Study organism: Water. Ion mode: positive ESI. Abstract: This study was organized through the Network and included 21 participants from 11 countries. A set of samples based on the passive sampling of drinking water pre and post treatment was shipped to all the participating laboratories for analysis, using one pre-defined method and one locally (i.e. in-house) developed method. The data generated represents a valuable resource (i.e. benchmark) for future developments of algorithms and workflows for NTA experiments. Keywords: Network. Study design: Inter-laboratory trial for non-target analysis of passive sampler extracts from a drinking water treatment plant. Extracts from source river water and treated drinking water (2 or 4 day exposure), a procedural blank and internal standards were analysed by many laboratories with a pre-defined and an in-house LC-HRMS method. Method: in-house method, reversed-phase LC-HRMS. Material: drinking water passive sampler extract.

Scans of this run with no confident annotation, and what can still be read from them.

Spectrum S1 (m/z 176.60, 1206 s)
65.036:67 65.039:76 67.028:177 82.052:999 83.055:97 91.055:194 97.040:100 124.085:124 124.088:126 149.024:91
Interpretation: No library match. No confident formula.

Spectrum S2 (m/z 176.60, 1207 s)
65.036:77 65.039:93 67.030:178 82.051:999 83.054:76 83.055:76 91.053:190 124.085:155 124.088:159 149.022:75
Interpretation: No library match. No confident formula.

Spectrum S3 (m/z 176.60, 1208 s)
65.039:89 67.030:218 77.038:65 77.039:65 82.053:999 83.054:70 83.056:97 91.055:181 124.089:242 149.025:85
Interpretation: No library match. No confident formula.

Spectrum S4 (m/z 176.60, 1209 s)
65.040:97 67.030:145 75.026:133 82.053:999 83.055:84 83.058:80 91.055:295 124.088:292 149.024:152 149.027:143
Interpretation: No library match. No confident formula.

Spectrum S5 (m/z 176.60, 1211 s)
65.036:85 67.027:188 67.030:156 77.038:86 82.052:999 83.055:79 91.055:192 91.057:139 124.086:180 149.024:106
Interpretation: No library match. No confident formula.

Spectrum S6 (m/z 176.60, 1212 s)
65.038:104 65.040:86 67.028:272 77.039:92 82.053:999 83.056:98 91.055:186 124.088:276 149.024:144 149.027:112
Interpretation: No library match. No confident formula.

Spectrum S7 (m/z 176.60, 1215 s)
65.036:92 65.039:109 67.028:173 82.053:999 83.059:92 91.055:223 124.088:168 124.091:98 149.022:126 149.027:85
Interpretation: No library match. No confident formula.

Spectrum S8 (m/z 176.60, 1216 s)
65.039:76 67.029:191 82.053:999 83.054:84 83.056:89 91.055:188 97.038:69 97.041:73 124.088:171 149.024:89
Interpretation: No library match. No confident formula.

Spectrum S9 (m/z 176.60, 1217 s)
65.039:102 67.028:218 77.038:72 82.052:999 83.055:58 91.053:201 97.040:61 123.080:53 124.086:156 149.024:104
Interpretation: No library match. No confident formula.

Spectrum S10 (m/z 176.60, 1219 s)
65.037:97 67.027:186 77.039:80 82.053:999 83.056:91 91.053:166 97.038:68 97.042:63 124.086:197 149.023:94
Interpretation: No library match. No confident formula.

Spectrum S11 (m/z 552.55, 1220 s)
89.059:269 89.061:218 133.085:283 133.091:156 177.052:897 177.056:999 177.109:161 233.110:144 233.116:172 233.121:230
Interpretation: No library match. No confident formula.

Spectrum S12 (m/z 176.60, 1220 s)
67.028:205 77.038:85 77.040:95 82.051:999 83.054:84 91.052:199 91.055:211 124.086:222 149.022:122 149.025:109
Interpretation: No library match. No confident formula.

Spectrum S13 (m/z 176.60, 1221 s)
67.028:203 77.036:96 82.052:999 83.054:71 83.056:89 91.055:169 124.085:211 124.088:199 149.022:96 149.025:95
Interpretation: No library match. No confident formula.

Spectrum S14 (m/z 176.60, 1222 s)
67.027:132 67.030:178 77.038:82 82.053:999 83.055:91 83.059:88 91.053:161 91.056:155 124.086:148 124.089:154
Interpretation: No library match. No confident formula.

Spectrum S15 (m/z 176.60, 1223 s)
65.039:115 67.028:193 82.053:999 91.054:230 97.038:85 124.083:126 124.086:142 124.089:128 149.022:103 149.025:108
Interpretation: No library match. No confident formula.

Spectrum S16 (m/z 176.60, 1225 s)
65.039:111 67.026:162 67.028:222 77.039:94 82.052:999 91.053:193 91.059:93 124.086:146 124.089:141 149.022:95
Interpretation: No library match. No confident formula.

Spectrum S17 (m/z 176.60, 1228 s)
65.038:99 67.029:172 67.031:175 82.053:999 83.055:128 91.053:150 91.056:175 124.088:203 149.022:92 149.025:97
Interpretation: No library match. No confident formula.

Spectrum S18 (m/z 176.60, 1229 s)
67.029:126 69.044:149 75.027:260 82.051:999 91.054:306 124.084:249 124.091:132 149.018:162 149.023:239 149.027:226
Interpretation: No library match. No confident formula.

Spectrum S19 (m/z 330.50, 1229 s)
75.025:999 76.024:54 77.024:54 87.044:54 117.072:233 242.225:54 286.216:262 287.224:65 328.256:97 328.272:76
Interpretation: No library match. No confident formula. By mass alone: 87.044 C4H7O2+, 77.024 C2H5O3+.

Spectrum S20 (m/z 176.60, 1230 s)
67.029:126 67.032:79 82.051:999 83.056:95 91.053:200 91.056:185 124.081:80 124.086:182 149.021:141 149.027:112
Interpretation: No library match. No confident formula.

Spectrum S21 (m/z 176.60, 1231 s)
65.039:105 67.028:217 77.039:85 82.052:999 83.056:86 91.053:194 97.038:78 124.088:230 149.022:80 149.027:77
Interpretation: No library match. No confident formula.

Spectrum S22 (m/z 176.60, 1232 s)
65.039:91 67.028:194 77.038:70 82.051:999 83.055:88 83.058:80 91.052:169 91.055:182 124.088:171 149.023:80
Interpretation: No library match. No confident formula.

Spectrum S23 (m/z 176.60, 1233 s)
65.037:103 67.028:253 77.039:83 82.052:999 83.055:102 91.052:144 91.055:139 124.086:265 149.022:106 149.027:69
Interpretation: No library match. No confident formula.

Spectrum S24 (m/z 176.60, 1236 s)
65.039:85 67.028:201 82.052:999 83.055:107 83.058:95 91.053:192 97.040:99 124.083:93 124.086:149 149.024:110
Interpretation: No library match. No confident formula.

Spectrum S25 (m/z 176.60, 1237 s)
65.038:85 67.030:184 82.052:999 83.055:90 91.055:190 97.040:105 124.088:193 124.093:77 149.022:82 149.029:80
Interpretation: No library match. No confident formula.

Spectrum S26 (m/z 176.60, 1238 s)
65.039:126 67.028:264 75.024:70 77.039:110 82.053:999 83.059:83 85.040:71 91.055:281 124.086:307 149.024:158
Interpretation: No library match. No confident formula.

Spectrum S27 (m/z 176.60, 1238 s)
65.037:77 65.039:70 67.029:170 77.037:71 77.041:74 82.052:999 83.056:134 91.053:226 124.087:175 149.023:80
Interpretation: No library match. No confident formula.

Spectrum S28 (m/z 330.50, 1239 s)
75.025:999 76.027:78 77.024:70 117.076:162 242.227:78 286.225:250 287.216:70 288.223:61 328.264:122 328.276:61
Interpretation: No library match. No confident formula. By mass alone: 77.024 C2H5O3+.

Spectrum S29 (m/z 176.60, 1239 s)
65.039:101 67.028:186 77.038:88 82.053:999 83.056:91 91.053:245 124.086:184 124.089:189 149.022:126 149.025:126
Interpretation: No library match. No confident formula.

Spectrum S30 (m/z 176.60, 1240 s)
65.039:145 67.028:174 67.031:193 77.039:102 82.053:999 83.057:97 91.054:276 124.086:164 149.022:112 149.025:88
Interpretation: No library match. No confident formula.

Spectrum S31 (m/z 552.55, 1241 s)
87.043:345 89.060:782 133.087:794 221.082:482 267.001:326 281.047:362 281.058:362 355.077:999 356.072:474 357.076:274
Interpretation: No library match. No confident formula. By mass alone: 89.060 C4H9O2+. Possible markers: 89.060 (polyethylene glycol unit).

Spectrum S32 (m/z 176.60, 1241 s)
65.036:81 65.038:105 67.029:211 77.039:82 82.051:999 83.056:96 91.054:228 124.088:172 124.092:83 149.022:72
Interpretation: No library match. No confident formula.

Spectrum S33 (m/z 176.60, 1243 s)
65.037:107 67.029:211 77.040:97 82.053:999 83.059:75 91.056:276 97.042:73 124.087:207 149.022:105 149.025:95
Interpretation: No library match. No confident formula.

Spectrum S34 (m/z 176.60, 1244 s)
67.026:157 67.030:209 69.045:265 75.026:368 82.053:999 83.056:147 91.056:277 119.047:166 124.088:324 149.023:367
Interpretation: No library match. No confident formula.
